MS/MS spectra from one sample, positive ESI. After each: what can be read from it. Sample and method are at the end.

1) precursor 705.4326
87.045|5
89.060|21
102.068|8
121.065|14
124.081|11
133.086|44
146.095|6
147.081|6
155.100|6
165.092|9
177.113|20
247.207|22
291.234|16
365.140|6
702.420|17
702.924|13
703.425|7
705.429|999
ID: Fragments with one fitting formula: 89.060 C4H9O2+, 87.045 C4H7O2+. Retention time: 6.9 min.

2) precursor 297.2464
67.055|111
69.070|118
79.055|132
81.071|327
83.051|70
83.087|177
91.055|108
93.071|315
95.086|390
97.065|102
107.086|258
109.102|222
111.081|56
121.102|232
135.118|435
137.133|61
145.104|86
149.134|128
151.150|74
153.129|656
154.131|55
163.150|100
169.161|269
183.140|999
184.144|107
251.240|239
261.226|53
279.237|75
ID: Ion formula C18H33O3+; adduct and structure open. Retention time: 7.1 min.
Peaks:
251.240 = C17H31O+
183.140 = C11H19O2+
163.150 = C12H19+
153.129 = C10H17O+
151.150 = C11H19+
149.134 = C11H17+
137.133 = C10H17+
135.118 = C10H15+
121.102 = C9H13+
111.081 = C7H11O+
109.102 = C8H13+
107.086 = C8H11+
97.065 = C6H9O+
95.086 = C7H11+
93.071 = C7H9+
91.055 = C7H7+
83.087 = C6H11+
83.051 = C5H7O+
81.071 = C6H9+
79.055 = C6H7+
69.070 = C5H9+
67.055 = C5H7+

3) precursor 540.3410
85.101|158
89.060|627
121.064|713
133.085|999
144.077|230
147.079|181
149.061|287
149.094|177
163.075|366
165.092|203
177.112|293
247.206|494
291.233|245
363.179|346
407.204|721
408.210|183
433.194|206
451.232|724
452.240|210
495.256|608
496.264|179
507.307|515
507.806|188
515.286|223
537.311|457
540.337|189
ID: Fragments with one fitting formula: 89.060 C4H9O2+, 85.101 C6H13+. Retention time: 7.0 min.

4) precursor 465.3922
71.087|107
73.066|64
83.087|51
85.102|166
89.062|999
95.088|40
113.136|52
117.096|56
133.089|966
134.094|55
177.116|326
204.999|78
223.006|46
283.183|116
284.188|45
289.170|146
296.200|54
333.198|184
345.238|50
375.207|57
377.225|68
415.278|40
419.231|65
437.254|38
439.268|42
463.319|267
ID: Fragments with one fitting formula: 85.102 C6H13+, 83.087 C6H11+, 71.087 C5H11+. Retention time: 7.4 min.

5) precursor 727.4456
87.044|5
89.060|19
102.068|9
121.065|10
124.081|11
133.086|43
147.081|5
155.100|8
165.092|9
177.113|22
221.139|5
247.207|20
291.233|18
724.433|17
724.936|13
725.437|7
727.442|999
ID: Fragments with one fitting formula: 89.060 C4H9O2+, 87.044 C4H7O2+. Retention time: 6.9 min.

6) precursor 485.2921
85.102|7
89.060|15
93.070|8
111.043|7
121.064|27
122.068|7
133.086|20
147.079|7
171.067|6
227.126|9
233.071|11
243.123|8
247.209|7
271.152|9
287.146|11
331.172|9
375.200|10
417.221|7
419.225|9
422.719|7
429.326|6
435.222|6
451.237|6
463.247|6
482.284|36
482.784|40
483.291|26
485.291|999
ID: Fragments with one fitting formula: 89.060 C4H9O2+, 85.102 C6H13+. Retention time: 7.1 min.

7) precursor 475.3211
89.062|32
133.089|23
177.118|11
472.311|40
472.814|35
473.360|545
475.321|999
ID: Best ion formula, uncertain: C27H43N2O5+. The call may need more than this one scan. Retention time: 7.2 min.

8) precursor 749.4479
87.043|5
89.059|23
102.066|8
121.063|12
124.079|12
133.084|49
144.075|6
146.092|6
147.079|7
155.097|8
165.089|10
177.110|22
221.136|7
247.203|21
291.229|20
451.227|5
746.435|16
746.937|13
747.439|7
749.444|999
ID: Fragments with one fitting formula: 144.075 C5H10N3O2+, 89.059 C4H9O2+, 87.043 C4H7O2+. Retention time: 6.9 min.

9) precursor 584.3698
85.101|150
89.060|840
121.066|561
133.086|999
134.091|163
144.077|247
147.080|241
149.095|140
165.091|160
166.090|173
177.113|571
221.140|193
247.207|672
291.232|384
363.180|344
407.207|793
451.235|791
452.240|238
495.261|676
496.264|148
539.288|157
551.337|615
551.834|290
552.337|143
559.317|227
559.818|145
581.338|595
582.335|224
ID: Fragments with one fitting formula: 89.060 C4H9O2+, 85.101 C6H13+. Retention time: 7.0 min.

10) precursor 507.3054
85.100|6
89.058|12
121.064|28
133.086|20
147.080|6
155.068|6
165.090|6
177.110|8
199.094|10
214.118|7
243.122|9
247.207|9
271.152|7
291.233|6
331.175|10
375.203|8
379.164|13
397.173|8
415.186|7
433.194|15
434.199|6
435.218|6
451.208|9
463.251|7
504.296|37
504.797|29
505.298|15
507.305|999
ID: Fragments with one fitting formula: 89.058 C4H9O2+, 85.100 C6H13+. Retention time: 7.1 min.

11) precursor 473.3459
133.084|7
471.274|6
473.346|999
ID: Best ion formula, uncertain: C24H50NaO7+. A better scan would help confirm this. Retention time: 7.1 min.

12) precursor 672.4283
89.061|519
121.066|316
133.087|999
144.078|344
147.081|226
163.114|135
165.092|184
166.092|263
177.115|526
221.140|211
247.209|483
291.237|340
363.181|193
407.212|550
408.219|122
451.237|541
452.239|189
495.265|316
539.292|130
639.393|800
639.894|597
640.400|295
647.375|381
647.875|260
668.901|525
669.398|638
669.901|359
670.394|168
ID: Mass differences fit CH4O to 640.400. Fragments with one fitting formula: 89.061 C4H9O2+. Retention time: 7.0 min.

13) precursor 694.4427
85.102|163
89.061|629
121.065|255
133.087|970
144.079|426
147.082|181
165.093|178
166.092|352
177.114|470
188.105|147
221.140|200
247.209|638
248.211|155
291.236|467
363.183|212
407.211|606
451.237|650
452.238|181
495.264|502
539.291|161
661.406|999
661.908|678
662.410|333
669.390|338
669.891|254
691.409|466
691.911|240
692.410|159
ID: Fragments with one fitting formula: 89.061 C4H9O2+, 85.102 C6H13+. Retention time: 7.0 min.

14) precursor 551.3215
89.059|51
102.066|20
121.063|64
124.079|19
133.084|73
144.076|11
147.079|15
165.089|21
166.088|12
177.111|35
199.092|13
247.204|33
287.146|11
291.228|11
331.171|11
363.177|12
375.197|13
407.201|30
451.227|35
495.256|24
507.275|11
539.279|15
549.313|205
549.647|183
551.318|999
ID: Mass differences fit C4H8 to 495.256. Fragments with one fitting formula: 89.059 C4H9O2+. Retention time: 6.9 min.

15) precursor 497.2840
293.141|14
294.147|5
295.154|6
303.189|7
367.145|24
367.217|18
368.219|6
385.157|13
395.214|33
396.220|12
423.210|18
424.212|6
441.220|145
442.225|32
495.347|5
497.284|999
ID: C28H43NaO4P+; most likely C28H43O4P as [M+Na]+. No structure assigned. Another ion of the same compound would help confirm this. Retention time: 7.7 min.
Peaks:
497.284 = precursor
441.220 = C24H35NaO4P+
423.210 = C24H33NaO3P+
385.157 = C20H27NaO4P+
367.145 = C20H25NaO3P+

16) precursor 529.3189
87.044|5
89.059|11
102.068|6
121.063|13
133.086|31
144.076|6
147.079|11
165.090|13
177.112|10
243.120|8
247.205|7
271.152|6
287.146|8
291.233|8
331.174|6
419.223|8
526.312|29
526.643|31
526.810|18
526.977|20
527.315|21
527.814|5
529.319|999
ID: Fragments with one fitting formula: 89.059 C4H9O2+, 87.044 C4H7O2+. Retention time: 7.1 min.

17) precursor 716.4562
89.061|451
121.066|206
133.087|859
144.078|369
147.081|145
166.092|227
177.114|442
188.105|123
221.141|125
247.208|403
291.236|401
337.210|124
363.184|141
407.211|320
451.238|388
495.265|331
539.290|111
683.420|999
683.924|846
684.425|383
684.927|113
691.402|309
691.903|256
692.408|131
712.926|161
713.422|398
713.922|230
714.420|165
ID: Fragments with one fitting formula: 89.061 C4H9O2+. Retention time: 7.0 min.

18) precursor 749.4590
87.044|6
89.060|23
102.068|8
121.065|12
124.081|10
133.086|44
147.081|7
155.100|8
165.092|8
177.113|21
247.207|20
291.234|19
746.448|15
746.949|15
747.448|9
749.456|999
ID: Formula candidates: C45H65O9+ (83% of fragment height). Fragments with one fitting formula: 89.060 C4H9O2+, 87.044 C4H7O2+. Retention time: 6.9 min.

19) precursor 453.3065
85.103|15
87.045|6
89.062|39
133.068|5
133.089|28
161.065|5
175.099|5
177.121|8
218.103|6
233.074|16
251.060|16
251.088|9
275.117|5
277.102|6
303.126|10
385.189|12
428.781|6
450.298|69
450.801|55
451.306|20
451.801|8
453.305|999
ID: Fragments with one fitting formula: 87.045 C4H7O2+, 85.103 C6H13+. Retention time: 7.2 min.

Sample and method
MS platform: maXis
Run type: blank
Method: C18 RP-UHPLC, positive, Bruker maXis Impact
Title: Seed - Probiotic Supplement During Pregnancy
